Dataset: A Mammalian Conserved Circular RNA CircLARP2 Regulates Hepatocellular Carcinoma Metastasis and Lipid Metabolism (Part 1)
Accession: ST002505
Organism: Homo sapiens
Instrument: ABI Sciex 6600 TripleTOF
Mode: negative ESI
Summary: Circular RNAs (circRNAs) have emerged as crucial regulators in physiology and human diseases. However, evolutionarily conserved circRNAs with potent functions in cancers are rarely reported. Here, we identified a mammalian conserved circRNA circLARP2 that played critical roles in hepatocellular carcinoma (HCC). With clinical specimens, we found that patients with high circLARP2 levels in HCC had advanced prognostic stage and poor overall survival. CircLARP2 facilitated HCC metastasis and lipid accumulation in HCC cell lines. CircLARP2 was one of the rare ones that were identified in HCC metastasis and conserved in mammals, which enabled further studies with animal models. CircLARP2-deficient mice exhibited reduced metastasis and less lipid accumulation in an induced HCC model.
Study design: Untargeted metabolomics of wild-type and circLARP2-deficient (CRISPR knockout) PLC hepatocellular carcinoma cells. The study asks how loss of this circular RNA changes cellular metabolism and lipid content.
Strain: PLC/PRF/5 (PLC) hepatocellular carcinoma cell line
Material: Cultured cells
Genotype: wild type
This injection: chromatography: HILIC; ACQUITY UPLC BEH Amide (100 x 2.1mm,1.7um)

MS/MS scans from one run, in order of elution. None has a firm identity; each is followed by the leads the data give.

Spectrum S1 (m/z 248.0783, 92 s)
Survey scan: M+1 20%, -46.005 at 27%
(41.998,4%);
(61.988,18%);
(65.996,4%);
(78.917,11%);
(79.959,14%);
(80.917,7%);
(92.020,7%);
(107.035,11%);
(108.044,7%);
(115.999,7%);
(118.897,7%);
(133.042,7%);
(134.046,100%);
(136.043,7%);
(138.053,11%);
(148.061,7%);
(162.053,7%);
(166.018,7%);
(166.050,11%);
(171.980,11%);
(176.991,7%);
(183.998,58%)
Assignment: The ion is C10H10N5O3-. A better scan would help confirm this.
Annotated peaks: 107.035 = C4H3N4-; 133.042 = C7H5N2O-; 166.050 = C8H8NO3- (loss of C2H2N4)

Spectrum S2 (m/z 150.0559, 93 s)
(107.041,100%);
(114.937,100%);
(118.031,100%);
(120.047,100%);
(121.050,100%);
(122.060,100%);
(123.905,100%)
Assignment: The ion is C8H8NO2-. A better scan would help confirm this. Much of the strong signal is not assigned to this ion.

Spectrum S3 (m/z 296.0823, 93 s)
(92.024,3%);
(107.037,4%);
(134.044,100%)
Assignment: Tentatively 5'-methylthioadenosine, CSCC1OC(n2cnc3c(N)ncnc32)C(O)C1O (C11H15N5O3S, [M-H]-).
Ranked candidates for C11H15N5O3S [M-H]-: 5'-methylthioadenosine, CSCC1OC(n2cnc3c(N)ncnc32)C(O)C1O, p=0.52; other, p=0.48

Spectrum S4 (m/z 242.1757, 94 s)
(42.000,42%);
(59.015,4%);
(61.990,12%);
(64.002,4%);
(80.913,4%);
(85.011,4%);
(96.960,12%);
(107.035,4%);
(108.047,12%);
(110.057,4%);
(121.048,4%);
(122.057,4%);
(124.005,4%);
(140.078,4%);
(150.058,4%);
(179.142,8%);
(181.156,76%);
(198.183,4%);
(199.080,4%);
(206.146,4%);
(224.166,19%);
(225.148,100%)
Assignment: The ion is C13H24NO3-.

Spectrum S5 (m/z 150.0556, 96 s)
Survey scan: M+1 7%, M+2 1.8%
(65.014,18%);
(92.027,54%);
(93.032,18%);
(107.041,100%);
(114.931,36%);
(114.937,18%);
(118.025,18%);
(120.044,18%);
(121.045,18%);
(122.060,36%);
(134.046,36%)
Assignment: Ion C8H8NO2-, likely [M-H]- of C8H9NO2; structure open. Much of the strong signal is not assigned to this ion.

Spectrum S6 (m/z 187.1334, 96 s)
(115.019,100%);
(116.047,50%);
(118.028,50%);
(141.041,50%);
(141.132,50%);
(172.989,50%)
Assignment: Tentative composition C10H19O3-. Much of the strong signal is not assigned to this ion. The spectrum may be mixed.

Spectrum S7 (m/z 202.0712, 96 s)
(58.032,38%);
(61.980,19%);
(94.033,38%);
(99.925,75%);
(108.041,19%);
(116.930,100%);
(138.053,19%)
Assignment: Tentative composition C8H12NO5-. A better scan would help confirm this. Much of the strong signal is not assigned to this ion.

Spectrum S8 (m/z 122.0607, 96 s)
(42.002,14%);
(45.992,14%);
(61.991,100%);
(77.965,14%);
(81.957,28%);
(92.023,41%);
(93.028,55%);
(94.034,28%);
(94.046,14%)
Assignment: The ion is C7H8NO-. Possibly formed in the source. Much of the strong signal is not assigned to this ion. The spectrum may be mixed.

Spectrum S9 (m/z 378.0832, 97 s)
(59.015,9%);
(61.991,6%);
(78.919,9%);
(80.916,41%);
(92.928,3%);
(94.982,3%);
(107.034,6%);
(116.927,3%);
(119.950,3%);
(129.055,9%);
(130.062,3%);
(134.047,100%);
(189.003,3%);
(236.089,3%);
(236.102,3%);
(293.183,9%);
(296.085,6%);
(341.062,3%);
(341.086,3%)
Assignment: Tentative composition C13H17N5NaO5S-. This ion alone may not settle the call.
Annotated peaks: 134.047 = C5H4N5-; 296.085 = C11H14N5O3S- (loss of C2H3NaO2)

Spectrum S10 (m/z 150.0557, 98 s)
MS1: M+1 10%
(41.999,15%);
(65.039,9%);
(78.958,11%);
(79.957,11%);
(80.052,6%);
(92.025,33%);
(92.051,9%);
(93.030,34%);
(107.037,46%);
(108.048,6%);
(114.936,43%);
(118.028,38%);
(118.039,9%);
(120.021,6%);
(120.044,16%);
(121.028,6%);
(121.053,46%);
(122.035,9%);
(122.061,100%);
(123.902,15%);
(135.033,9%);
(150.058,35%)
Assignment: Ion C8H8NO2-, likely [M-H]- of C8H9NO2; structure open.
Annotated peaks: 41.999 = CNO-; 65.039 = C5H5- (loss of C3H3NO2); 92.051 = C6H6N- (loss of C2H2O2); 120.044 = C7H6NO- (loss of CH2O); 121.028 = C7H5O2- (loss of CH3N); 122.061 = C7H8NO- (loss of CO)

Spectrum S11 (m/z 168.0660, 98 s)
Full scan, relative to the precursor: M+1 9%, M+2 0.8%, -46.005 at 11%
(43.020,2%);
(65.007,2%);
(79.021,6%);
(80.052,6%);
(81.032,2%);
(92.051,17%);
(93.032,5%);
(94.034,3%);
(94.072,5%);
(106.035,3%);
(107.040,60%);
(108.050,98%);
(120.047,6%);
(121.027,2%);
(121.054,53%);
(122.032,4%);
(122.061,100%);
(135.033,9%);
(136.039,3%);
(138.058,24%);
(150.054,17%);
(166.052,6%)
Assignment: The ion is C8H10NO3-. This ion alone may not settle the call.

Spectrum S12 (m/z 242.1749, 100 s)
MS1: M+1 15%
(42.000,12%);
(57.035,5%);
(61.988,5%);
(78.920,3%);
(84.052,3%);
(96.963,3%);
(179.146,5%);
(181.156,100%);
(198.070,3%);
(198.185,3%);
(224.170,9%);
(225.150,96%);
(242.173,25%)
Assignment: The ion is C13H24NO3-. A better scan would help confirm this.

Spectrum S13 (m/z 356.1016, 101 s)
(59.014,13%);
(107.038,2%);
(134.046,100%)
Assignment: Likely 5'-methylthioadenosine, CSCC1OC(n2cnc3c(N)ncnc32)C(O)C1O (C11H15N5O3S, [M+CH3COO]-).
Ranked candidates for C11H15N5O3S [M+CH3COO]-: 5'-methylthioadenosine, CSCC1OC(n2cnc3c(N)ncnc32)C(O)C1O, p=0.81; other, p=0.19
Annotated peaks: 59.014 = C2H3O2-; 134.046 = C4H8NO4-

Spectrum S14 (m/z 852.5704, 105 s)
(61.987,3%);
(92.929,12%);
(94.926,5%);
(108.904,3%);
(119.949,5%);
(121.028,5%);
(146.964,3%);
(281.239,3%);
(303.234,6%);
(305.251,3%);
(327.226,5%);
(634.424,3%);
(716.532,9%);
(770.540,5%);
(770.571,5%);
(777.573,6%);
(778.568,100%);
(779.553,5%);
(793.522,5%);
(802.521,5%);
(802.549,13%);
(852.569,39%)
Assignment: Tentatively the lipid PC 38:5 (C46H82NO8P, [M+HCOO]-).
Annotated peaks: 121.028 = C7H5O2-; 303.234 = C20H31O2-; 770.540 = C42H77NO9P- (loss of C5H6O); 770.571 = C43H81NO8P- (loss of C4H2O2); 778.568 = C45H81NO7P- (loss of C2H2O3); 852.569 = C47H83NO10P- precursor

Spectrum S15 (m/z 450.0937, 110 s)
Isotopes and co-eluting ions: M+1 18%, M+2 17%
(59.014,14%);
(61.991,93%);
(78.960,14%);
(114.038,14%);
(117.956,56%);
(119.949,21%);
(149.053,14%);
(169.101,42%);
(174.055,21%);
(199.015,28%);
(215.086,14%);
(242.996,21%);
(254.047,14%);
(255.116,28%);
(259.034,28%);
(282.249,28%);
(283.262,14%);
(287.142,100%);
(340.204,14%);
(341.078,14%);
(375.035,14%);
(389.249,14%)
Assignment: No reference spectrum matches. Formula: undetermined. Low-mass fragments fit 59.014 C2H3O2-.

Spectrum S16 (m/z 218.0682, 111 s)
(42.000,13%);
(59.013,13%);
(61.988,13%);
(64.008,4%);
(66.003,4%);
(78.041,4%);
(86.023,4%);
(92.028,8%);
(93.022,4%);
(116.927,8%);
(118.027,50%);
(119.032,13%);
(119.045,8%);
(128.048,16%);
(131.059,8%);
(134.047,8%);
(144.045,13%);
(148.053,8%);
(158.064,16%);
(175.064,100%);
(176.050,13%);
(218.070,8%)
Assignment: Tentative composition C9H8N5O2-.

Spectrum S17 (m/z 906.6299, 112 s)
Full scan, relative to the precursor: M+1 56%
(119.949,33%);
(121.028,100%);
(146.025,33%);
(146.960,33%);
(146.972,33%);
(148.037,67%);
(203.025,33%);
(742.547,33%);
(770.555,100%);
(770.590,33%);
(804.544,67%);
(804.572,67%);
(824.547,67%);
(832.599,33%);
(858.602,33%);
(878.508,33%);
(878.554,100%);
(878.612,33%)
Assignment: Tentative composition C51H89NO10P-. A better scan would help confirm this.
Annotated peaks: 121.028 = C7H5O2-; 824.547 = C45H79NO10P- (loss of C6H10)

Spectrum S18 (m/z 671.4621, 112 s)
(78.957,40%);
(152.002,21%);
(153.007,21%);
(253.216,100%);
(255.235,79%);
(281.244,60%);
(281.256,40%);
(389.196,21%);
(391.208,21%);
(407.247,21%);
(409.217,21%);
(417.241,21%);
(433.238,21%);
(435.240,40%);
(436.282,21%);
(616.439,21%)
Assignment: Ion C37H68O8P-, likely [M-H]- of C37H69O8P; structure open.

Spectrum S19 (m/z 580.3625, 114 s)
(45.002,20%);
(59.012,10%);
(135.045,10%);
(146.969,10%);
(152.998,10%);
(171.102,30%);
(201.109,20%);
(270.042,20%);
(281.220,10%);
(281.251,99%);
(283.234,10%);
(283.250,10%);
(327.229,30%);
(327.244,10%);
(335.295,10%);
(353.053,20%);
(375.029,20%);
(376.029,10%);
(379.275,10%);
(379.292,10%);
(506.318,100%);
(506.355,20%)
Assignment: Tentative composition C28H55NO9P-. A better scan would help confirm this. The spectrum may be mixed.

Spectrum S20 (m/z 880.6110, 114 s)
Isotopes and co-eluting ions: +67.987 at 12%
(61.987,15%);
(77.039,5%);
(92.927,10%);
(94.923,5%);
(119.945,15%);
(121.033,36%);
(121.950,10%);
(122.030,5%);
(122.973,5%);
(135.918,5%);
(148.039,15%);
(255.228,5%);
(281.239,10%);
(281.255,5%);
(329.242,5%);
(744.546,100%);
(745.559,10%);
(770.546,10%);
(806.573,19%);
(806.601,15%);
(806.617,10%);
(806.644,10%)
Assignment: Tentative composition C49H87NO10P-. A better scan would help confirm this.
Annotated peaks: 77.039 = C6H5-; 770.546 = C46H77NO6P-; 806.601 = C47H85NO7P- (loss of C2H2O3)

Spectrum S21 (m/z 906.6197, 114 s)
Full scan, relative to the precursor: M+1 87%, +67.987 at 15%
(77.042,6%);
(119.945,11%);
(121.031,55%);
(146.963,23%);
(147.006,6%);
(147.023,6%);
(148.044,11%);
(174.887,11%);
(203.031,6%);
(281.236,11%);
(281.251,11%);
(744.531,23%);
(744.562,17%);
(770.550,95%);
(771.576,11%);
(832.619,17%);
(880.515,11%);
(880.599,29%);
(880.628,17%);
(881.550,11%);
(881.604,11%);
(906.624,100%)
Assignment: Tentative composition C51H89NO10P-.
Annotated peaks: 147.006 = CH8O6P-; 281.251 = C18H33O2-; 744.531 = C44H75NO6P-; 770.550 = C46H77NO6P-; 832.619 = C49H87NO7P- (loss of C2H2O3); 880.599 = C49H87NO10P- (loss of C2H2); 906.624 = C51H89NO10P- precursor

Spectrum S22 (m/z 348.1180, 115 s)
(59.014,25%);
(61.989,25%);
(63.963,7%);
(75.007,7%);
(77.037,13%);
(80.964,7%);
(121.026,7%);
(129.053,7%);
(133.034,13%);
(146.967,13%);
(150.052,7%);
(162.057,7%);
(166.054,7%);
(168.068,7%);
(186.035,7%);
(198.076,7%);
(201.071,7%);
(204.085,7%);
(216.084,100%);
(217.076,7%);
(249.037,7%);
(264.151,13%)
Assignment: Tentative composition C16H18N3O6-. A better scan would help confirm this. Much of the strong signal is not assigned to this ion.
